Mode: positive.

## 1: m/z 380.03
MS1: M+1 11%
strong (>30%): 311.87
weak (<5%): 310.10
Reads as inorganic or metal-containing ion. A better scan would help confirm this. (p = 0.78). RT = 13.9 min Collision energy 35.

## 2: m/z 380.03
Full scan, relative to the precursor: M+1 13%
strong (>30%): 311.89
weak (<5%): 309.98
Reads as inorganic or metal-containing ion. A better scan would help confirm this. (p = 0.78). RT = 14.0 min Collision energy 35.

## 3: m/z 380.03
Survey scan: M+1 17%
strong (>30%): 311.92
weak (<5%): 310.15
Reads as inorganic or metal-containing ion. A better scan would help confirm this. (p = 0.78). RT = 14.0 min Collision energy 35.

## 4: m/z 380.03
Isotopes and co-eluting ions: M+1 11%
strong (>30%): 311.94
Reads as inorganic or metal-containing ion. A better scan would help confirm this. (p = 0.78). RT = 14.1 min Collision energy 35.

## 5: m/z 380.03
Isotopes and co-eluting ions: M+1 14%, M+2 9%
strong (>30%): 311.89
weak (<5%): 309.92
Reads as inorganic or metal-containing ion. A better scan would help confirm this. (p = 0.78). RT = 14.2 min Collision energy 35.

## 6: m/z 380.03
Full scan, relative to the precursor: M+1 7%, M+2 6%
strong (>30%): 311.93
Reads as inorganic or metal-containing ion. A better scan would help confirm this. (p = 0.78). RT = 14.2 min Collision energy 35.

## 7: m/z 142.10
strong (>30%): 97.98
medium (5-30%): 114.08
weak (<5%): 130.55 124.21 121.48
Best ion formula, uncertain: C6H12N3O+. A better scan would help confirm this. RT = 14.2 min Collision energy 35.

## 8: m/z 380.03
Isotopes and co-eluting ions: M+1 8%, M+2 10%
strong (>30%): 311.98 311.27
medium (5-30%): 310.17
Reads as inorganic or metal-containing ion. A better scan would help confirm this. (p = 0.78). RT = 14.2 min Collision energy 35.

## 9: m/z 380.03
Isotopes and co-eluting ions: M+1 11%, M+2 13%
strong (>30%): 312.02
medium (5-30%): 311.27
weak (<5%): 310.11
Reads as inorganic or metal-containing ion. A better scan would help confirm this. (p = 0.78). RT = 14.4 min Collision energy 35.

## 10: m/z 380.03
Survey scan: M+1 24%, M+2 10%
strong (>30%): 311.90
Reads as inorganic or metal-containing ion. A better scan would help confirm this. (p = 0.78). RT = 14.4 min Collision energy 35.

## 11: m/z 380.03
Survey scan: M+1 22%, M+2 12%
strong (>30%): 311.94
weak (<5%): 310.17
Reads as inorganic or metal-containing ion. A better scan would help confirm this. (p = 0.78). RT = 14.5 min Collision energy 35.

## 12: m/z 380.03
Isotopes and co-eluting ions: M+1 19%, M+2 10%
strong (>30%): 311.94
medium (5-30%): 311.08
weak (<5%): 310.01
Reads as inorganic or metal-containing ion. A better scan would help confirm this. (p = 0.78). RT = 14.5 min Collision energy 35.

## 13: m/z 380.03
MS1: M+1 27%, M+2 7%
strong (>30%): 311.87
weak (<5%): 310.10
Reads as inorganic or metal-containing ion. A better scan would help confirm this. (p = 0.78). RT = 14.5 min Collision energy 35.

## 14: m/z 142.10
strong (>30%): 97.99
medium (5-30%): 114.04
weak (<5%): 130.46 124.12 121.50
Best ion formula, uncertain: C6H12N3O+. A better scan would help confirm this. RT = 14.5 min Collision energy 35.

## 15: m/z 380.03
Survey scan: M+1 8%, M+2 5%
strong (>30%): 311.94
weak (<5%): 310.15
Reads as inorganic or metal-containing ion. A better scan would help confirm this. (p = 0.78). RT = 14.5 min Collision energy 35.

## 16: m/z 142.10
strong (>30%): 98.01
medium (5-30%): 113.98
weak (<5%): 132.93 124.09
Best ion formula, uncertain: C6H12N3O+. A better scan would help confirm this. RT = 14.6 min Collision energy 35.

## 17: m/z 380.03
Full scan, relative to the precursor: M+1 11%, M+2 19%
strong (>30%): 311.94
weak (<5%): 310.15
Reads as inorganic or metal-containing ion. A better scan would help confirm this. (p = 0.78). RT = 14.6 min Collision energy 35.

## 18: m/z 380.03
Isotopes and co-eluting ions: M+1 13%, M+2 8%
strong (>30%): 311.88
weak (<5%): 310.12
Reads as inorganic or metal-containing ion. A better scan would help confirm this. (p = 0.78). RT = 14.6 min Collision energy 35.

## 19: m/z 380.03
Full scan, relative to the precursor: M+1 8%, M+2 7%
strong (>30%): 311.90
Reads as inorganic or metal-containing ion. A better scan would help confirm this. (p = 0.78). RT = 14.7 min Collision energy 35.

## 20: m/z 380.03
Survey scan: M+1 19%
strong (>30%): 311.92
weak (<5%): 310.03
Reads as inorganic or metal-containing ion. A better scan would help confirm this. (p = 0.78). RT = 14.7 min Collision energy 35.

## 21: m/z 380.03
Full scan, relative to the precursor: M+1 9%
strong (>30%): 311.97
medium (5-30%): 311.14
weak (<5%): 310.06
Reads as inorganic or metal-containing ion. A better scan would help confirm this. (p = 0.78). RT = 14.8 min Collision energy 35.

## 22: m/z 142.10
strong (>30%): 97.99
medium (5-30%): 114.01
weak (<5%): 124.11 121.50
Best ion formula, uncertain: C6H12N3O+. A better scan would help confirm this. RT = 14.8 min Collision energy 35.

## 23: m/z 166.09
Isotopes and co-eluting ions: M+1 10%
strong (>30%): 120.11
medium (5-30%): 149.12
Best ion formula, uncertain: C9H12NO2+. RT = 14.8 min Collision energy 35.

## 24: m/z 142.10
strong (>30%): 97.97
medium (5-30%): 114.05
Best ion formula, uncertain: C6H12N3O+. A better scan would help confirm this. RT = 14.8 min Collision energy 35.

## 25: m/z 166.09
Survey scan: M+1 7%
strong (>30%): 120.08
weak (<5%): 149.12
Best ion formula, uncertain: C9H12NO2+. RT = 14.9 min Collision energy 35.

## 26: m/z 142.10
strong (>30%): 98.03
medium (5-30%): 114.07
Best ion formula, uncertain: C6H12N3O+. A better scan would help confirm this. RT = 14.9 min Collision energy 35.

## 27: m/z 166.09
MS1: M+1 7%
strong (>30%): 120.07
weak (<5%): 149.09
Best ion formula, uncertain: C9H12NO2+. A better scan would help confirm this. RT = 14.9 min Collision energy 35.

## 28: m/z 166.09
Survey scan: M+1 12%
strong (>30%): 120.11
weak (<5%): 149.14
Best ion formula, uncertain: C9H12NO2+. A better scan would help confirm this. RT = 14.9 min Collision energy 35.

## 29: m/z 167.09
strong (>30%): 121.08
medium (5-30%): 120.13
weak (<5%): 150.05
Ion formula C9H12NO2+; adduct and structure open. The selected precursor is its M+1 isotope peak. RT = 14.9 min Collision energy 35.

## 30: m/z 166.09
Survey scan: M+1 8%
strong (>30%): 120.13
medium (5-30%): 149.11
Ion formula C9H12NO2+; adduct and structure open. A better scan would help confirm this. RT = 14.9 min Collision energy 35.

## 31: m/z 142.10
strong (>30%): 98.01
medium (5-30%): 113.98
Best ion formula, uncertain: C6H12N3O+. A better scan would help confirm this. RT = 14.9 min Collision energy 35.

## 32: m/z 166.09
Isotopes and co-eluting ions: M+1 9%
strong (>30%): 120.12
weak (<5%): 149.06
Ion formula C9H12NO2+; adduct and structure open. A better scan would help confirm this. RT = 15.0 min Collision energy 35.

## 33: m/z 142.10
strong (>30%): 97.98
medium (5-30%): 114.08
Best ion formula, uncertain: C6H12N3O+. A better scan would help confirm this. RT = 15.0 min Collision energy 35.

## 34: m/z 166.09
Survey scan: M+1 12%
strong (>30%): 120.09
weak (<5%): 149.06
Best ion formula, uncertain: C9H12NO2+. A better scan would help confirm this. RT = 15.0 min Collision energy 35.

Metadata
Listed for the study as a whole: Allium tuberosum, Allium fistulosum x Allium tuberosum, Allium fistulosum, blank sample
Mass spectrometer: LTQ-FT (Thermo Fisher Scientific)
Run details: organism: Allium tuberosum; tissue: leaf; cultivar: Kinumidori
Project: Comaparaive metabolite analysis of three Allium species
